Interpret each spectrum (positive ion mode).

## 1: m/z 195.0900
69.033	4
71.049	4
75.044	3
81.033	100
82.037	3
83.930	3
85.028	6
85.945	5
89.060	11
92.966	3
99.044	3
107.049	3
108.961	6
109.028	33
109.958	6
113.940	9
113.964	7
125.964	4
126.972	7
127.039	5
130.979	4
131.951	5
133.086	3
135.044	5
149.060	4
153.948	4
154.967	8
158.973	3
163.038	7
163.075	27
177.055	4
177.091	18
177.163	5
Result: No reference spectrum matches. No confident formula. Small ions: 89.060 C4H9O2+. RT 373 s.

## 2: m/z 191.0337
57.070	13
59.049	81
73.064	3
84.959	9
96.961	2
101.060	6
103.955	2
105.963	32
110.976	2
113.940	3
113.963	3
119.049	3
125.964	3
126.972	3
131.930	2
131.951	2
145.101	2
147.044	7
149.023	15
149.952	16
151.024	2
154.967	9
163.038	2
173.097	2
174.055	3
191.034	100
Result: C10H7O4+; most likely C10H6O4 as [M+H]+. No structure assigned. RT 390 s.

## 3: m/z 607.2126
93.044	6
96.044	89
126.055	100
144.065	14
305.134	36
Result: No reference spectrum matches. Ranked ion formulas (unconfirmed): C28H35N2O13+, score 0.08. Small ions: 144.065 C6H10NO3+. RT 365 s.

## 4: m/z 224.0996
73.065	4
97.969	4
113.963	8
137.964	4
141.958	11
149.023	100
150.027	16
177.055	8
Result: [M+H]+ of C12H14O4; best candidate, uncertain: Diethyl phthalate, CCOC(=O)c1ccccc1C(=O)OCC. What was isolated is the M+1 isotope of that ion. (p = 0.66). RT 334 s.

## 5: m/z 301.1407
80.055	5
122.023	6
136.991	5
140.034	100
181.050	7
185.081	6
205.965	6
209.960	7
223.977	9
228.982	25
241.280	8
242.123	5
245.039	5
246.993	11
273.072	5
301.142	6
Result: The ion is C16H22NaO4+. Another ion of the same compound would help confirm this. Much of the strong signal is not assigned to this ion. RT 335 s.

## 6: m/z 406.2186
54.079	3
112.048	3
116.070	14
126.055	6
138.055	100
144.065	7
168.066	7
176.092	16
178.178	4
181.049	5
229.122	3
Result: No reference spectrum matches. No confident formula. Small ions: 144.065 C6H10NO3+, 116.070 C5H10NO2+. RT 383 s.

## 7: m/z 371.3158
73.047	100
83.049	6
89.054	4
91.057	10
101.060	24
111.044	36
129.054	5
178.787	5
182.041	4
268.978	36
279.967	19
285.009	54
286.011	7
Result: Reads as siloxane background ion. (p = 0.95). RT 375 s.

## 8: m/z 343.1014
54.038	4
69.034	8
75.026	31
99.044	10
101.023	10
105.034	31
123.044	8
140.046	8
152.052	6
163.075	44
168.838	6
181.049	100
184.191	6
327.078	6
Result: Ion formula probably C15H19O9+. (p = 0.72). RT 371 s.
Peak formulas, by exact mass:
  181.049 = C9H9O4+ (C6H10O5 lost)
  163.075 = C10H11O2+ (C5H8O7 lost)
  123.044 = C7H7O2+
  105.034 = C7H5O+
  101.023 = C4H5O3+
  99.044 = C5H7O2+
  69.034 = C4H5O+
Candidates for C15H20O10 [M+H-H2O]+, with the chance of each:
  COc1cc(C(=O)OCC2OC(O)C(O)C(O)C2O)cc(OC)c1O (0.39)
  not listed (0.61)

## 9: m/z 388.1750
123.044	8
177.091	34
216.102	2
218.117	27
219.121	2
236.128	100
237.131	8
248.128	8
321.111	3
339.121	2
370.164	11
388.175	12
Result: C21H26NO6+; most likely C21H25NO6 as [M+H]+. No structure assigned. (p = 0.89). RT 335 s.
Peak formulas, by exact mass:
  388.175 = C21H26NO6+ (precursor)
  370.164 = C21H24NO5+ (H2O lost)
  248.128 = C14H18NO3+ (C7H8O3 lost)
  236.128 = C13H18NO3+ (C8H8O3 lost)
  218.117 = C13H16NO2+ (C8H10O4 lost)
  177.091 = C11H13O2+
  123.044 = C7H7O2+

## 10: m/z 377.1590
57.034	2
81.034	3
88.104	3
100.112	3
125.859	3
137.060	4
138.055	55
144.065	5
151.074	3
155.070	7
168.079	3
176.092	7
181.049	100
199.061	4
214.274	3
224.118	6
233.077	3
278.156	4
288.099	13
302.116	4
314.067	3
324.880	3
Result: Ion formula probably C20H25O7+. (p = 0.63). RT 383 s.
Peak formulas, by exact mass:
  199.061 = C9H11O5+ (C11H14O2 lost)
  181.049 = C9H9O4+ (C11H16O3 lost)
  155.070 = C8H11O3+
  137.060 = C8H9O2+
Candidates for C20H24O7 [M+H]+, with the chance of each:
  COc1ccc(C(C(=O)c2c(O)cc(OC)cc2OC)C(OC)OC)cc1 (0.12)
  not listed (0.88)

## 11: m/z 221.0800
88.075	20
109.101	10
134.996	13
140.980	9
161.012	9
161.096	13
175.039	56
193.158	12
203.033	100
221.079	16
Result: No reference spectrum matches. No confident formula. Precursor loses C2H6O to 175.039. Small ions: 109.101 C8H13+, 88.075 C4H10NO+. RT 368 s.

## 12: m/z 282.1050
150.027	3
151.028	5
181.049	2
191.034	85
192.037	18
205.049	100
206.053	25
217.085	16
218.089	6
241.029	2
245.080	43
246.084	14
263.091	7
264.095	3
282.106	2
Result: C14H17O6+; most likely C14H16O6 as [M+H]+. No structure assigned. What was isolated is the M+1 isotope of that ion. (p = 0.90). RT 386 s.

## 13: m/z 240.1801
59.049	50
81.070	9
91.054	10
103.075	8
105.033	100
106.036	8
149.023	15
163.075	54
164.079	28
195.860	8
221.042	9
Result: The ion is C10H26NO5+. RT 364 s.

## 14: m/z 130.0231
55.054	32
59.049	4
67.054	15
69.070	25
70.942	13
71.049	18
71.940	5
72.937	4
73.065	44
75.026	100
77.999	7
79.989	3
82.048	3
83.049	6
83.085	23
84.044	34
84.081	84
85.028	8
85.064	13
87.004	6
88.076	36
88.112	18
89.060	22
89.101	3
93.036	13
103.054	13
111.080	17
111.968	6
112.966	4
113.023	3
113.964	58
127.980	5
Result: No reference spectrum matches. No confident formula. RT 336 s.

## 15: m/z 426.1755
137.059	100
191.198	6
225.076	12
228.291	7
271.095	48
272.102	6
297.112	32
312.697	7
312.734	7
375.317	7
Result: Ion formula probably C20H28NO9+. (p = 0.68). RT 351 s.
Peak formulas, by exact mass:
  297.112 = C18H17O4+ (C2H11NO5 lost)
  225.076 = C11H13O5+
  137.059 = C8H9O2+

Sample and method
Organisms in the study include: Bacteria, Fungi
Acquired on: Q Exactive Plus
Study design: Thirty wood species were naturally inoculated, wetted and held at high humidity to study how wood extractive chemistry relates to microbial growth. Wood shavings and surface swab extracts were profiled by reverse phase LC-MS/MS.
Extract: 50% methanol soak
Method: reverse phase LC-MS/MS, Q Exactive Plus
Material: wood shavings extract
Study: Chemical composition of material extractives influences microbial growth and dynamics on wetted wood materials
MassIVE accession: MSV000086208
